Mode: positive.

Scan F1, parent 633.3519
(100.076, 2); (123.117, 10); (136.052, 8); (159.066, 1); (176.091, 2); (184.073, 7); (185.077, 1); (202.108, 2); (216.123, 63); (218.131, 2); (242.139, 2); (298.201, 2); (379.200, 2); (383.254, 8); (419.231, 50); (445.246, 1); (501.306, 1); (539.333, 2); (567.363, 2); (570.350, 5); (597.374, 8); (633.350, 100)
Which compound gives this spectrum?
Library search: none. Formula: undetermined. Mass differences fit HCl to 597.374. Fragments with one fitting formula: 123.117 C9H15+. RT = 19.8 min

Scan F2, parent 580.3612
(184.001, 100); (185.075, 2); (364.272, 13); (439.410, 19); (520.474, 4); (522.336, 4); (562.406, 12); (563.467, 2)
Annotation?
Ion formula probably C28H55NO9P+. A better scan would help confirm this. RT = 19.6 min

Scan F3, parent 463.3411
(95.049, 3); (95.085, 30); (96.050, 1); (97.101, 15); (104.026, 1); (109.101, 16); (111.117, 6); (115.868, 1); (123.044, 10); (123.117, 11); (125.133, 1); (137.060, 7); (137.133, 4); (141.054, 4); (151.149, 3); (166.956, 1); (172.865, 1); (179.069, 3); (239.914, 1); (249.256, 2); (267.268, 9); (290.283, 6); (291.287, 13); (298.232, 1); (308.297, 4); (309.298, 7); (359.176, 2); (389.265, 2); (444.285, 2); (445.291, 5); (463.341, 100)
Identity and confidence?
Main product ions: 109.101 C8H13+, 95.085 C7H11+. Ion formula probably C28H47O5+. RT = 19.5 min

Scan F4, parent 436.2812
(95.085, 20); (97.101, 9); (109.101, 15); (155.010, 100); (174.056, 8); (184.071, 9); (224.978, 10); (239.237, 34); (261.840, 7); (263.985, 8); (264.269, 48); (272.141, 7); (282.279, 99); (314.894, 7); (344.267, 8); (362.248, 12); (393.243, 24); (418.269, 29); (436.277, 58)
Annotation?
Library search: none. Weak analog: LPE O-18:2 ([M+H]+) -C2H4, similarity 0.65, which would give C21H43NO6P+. Formula: undetermined. Fragments with one fitting formula: 109.101 C8H13+, 97.101 C7H13+, 95.085 C7H11+. RT = 19.7 min

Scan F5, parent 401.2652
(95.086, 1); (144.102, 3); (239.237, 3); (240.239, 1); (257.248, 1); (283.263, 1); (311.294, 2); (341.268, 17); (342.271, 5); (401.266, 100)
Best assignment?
Tentatively the lipid MG 20:4 (C23H38O4, [M+Na]+). Another ion of the same compound would help confirm this. RT = 21.3 min

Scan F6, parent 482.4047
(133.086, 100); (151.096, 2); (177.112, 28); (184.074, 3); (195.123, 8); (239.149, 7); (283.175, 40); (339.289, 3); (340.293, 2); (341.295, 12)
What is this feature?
Likely formula C25H52O7 ([M+NH4]+, ion C25H56NO7+). RT = 20.4 min.
Possible structures for C25H52O7 [M+NH4]+ (probability): 0.24 CCCCCCCCCCCCCOCCOCCOCCOCCOCCOCCO | 0.08 CCCCCCCCCCCC(C)OCCOCCOCCOCCOCCOCCO (in silico) | 0.68 none of these

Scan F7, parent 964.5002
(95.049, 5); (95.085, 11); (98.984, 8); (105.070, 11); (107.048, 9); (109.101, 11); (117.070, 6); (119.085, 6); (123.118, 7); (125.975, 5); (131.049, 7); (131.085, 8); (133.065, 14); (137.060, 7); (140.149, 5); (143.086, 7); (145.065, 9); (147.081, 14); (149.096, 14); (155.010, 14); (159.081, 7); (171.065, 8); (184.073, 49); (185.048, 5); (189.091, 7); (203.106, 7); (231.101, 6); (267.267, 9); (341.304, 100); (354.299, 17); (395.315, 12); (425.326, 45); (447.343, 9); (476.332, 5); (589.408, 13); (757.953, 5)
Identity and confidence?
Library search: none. Formula: undetermined. Fragments with one fitting formula: 143.086 C11H11+, 131.085 C10H11+, 123.118 C9H15+, 119.085 C9H11+, 117.070 C9H9+, 109.101 C8H13+, 105.070 C8H9+, 95.085 C7H11+. RT = 20.7 min

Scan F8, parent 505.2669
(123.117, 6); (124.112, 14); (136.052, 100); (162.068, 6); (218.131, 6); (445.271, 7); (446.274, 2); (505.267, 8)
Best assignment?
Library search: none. Formula candidates: C23H42N2O8P+ (100% of fragment height). Fragments with one fitting formula: 124.112 C8H14N+, 123.117 C9H15+. RT = 19.6 min

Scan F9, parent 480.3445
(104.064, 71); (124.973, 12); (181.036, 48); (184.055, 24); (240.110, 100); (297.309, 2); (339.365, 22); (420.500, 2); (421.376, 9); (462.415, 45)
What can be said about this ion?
Composition C24H51NO6P+; not identified further. A better scan would help confirm this. RT = 21.1 min

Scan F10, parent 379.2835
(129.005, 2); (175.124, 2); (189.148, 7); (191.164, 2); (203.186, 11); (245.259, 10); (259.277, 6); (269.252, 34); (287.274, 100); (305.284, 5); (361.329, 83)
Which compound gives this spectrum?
Composition C23H39O4+; not identified further. A better scan would help confirm this. Much of the strong signal is not assigned to this ion. RT = 21.3 min

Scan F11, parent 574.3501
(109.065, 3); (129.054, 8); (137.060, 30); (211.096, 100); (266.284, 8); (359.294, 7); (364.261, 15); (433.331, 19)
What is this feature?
Tentatively the lipid PE 24:3 (C29H52NO8P, [M+H]+). A better scan would help confirm this. RT = 21.0 min

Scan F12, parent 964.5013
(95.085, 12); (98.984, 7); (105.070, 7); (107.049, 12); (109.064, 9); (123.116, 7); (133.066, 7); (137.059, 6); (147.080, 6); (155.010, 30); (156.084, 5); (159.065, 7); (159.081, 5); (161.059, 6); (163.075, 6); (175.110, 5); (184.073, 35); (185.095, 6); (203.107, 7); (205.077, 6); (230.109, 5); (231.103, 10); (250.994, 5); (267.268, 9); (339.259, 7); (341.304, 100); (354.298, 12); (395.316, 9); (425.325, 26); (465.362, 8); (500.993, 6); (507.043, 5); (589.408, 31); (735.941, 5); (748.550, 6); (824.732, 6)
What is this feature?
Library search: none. Formula: undetermined. Fragments with one fitting formula: 123.116 C9H15+, 105.070 C8H9+, 95.085 C7H11+. RT = 19.7 min

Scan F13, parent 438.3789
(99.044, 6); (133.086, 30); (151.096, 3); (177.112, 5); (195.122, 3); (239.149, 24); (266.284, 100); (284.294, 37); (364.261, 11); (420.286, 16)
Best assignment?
Ion formula probably C23H52NO6+. The call may need more than this one scan. RT = 21.0 min

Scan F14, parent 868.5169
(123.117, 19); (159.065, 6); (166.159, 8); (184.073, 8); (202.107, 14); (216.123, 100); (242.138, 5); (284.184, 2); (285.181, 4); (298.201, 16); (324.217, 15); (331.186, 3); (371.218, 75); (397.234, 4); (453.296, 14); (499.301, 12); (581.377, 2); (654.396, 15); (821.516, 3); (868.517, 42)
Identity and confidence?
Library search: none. Formula: undetermined. Fragments with one fitting formula: 166.159 C11H20N+, 123.117 C9H15+. RT = 20.4 min

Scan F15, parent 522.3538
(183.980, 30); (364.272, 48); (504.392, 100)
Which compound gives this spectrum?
Ion formula probably C26H53NO7P+. Much of the strong signal is not assigned to this ion. RT = 20.9 min

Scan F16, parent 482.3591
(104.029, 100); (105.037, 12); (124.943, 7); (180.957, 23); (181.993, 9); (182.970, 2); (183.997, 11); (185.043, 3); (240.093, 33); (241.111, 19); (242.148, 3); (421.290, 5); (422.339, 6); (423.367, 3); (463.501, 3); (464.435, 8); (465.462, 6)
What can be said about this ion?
Composition C24H53NO6P+; not identified further. A better scan would help confirm this. RT = 21.4 min

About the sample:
Source: Papio anubis
Instrument: LTQ Orbitrap Velos (Thermo Scientific)
This injection: material: fetal cardiac tissue
Study: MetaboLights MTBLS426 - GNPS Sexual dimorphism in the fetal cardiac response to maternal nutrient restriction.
Tags: Papio anubis
